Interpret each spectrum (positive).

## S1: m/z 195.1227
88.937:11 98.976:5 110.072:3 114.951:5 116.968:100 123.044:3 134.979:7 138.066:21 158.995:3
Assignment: Reads as inorganic or metal-containing ion. Observed at 0.5 min.

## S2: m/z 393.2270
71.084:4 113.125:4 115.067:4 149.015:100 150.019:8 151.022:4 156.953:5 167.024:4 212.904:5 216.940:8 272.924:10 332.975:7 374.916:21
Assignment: Tentative composition C22H33O6+. A better scan would help confirm this. Some main peaks are unassigned, so the spectrum may be mixed. Observed at 0.2 min.

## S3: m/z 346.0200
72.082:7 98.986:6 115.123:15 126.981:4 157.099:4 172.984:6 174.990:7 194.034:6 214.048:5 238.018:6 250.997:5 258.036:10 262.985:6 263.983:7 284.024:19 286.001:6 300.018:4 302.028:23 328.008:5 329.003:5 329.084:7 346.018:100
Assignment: Losses from the precursor: C2H4O2 to 286.001. Fragments with one fitting formula: 115.123 C6H15N2+, 72.082 C4H10N+. Observed at 0.4 min.

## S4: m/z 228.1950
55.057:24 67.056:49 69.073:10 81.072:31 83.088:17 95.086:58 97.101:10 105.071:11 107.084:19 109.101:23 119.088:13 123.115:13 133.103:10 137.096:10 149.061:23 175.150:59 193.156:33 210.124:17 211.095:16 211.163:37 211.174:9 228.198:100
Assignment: Fragments with one fitting formula: 109.101 C8H13+, 97.101 C7H13+, 95.086 C7H11+. Observed at 0.1 min.

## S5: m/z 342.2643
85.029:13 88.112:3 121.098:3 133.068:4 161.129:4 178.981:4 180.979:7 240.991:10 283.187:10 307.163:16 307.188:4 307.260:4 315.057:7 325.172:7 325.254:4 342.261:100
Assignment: Tentative composition C19H36NO4+. A better scan would help confirm this. Observed at 0.7 min.

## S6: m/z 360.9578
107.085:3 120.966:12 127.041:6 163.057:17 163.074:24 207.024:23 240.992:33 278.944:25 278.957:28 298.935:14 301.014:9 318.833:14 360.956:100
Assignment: Reads as inorganic or metal-containing ion. A better scan would help confirm this. Observed at 0.4 min.

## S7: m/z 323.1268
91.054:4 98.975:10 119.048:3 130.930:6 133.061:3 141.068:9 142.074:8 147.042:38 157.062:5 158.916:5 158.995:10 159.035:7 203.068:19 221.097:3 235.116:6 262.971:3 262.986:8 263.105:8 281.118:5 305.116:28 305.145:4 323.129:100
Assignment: Ion formula C20H19O4+; adduct and structure open. A better scan would help confirm this. Observed at 0.5 min.

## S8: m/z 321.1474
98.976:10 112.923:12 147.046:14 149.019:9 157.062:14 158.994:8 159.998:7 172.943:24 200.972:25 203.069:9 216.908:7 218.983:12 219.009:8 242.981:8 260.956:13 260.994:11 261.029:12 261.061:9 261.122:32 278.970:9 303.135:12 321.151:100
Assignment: Tentative composition C21H21O3+. A better scan would help confirm this. Some main peaks are unassigned, so the spectrum may be mixed. Observed at 0.6 min.

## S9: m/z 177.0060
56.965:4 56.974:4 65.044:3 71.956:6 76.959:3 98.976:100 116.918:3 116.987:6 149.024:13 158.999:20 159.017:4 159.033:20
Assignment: Reads as metal adduct ion. Observed at 0.1 min.

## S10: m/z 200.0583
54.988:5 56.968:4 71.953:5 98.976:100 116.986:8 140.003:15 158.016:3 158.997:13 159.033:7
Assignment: Likely calcium adduct ion: CaC7H14NO3+. Observed at 0.1 min.

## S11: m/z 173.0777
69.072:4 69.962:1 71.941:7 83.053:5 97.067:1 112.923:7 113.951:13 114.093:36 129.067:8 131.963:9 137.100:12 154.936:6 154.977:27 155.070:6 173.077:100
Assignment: Tentative composition C6H14NaO4+. This ion alone may not settle the call. Observed at 0.5 min.

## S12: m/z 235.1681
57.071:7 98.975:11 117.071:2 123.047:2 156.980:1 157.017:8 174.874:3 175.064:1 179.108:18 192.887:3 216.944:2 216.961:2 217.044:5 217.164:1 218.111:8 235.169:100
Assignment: C15H23O2+; most likely C15H22O2 as [M+H]+. No structure assigned. Observed at 0.1 min.

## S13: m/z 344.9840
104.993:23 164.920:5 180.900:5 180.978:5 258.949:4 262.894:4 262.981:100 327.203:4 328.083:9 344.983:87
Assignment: Reads as inorganic or metal-containing ion. A better scan would help confirm this. Observed at 0.4 min.

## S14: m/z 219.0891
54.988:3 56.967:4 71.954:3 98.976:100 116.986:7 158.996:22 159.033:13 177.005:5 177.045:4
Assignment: Reads as metal adduct ion. Observed at 0.2 min.

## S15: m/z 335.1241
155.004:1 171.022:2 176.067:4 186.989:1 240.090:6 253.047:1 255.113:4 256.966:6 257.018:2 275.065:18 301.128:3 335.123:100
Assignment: Tentative composition C19H20NaO4+. Observed at 0.4 min.

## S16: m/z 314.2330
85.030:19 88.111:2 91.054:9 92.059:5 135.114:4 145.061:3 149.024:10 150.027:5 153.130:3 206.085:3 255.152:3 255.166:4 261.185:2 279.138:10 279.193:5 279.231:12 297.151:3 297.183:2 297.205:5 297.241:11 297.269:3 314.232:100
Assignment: Tentative composition C17H32NO4+. Observed at 0.6 min.

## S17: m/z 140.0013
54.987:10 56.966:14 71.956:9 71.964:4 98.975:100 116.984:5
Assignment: Reads as inorganic or metal-containing ion. Observed at 0.1 min.

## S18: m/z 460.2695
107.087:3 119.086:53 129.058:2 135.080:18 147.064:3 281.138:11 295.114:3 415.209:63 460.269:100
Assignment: Tentative composition C26H38NO6+. Observed at 0.7 min.
Assigned peaks: 119.086 C9H11+; 135.080 C9H11O+; 147.064 C6H11O4+; 281.138 C15H21O5+ (C11H17NO lost); 415.209 C24H31O6+ (C2H7N lost); 460.269 C26H38NO6+ precursor

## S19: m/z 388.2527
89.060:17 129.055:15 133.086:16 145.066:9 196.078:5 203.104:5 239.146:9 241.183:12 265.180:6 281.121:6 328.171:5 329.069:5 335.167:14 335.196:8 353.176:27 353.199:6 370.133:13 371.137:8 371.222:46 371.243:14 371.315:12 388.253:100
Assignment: Ion formula C16H38NO9+; adduct and structure open. A better scan would help confirm this. Observed at 0.5 min.

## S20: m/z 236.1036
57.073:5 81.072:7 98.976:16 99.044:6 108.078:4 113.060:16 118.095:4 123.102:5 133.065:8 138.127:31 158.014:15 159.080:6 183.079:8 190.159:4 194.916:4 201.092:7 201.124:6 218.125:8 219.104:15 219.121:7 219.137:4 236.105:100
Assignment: Tentative composition C9H19NO4P+. A better scan would help confirm this. Observed at 0.5 min.

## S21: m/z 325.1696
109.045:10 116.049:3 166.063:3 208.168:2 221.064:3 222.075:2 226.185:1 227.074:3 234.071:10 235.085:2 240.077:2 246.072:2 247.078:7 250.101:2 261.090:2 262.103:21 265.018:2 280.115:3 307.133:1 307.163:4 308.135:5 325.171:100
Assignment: [M+H]+ of C20H21FN2O, probably Citalopram, CN(C)CCCC1(c2ccc(F)cc2)OCc2cc(C#N)ccc21. Class: Benzene and substituted derivatives. Observed at 0.5 min.
Assigned peaks: 109.045 C7H6F+ fluorobenzyl; 235.085 C15H11N2O+ (C5H11F lost); 250.101 C17H13FN+ (C3H9NO lost); 262.103 C18H13FN+ (C2H9NO lost); 280.115 C18H15FNO+ (C2H7N lost); 325.171 C20H22FN2O+ precursor
Structure candidates for C20H21FN2O [M+H]+, most likely first: Citalopram, CN(C)CCCC1(c2ccc(F)cc2)OCc2cc(C#N)ccc21 0.84; other 0.16

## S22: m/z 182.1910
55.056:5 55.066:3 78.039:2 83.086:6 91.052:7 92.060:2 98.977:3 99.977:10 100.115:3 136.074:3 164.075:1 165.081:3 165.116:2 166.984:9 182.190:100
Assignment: Tentative composition C12H24N+. A better scan would help confirm this. Observed at 0.5 min.

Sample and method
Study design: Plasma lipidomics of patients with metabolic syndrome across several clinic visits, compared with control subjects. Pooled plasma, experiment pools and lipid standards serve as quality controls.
Run type: pooled QC
Title: Metabolomics Workbench ST000663 - GNPS - Metabolic Syndrome Plasma Lipidomics
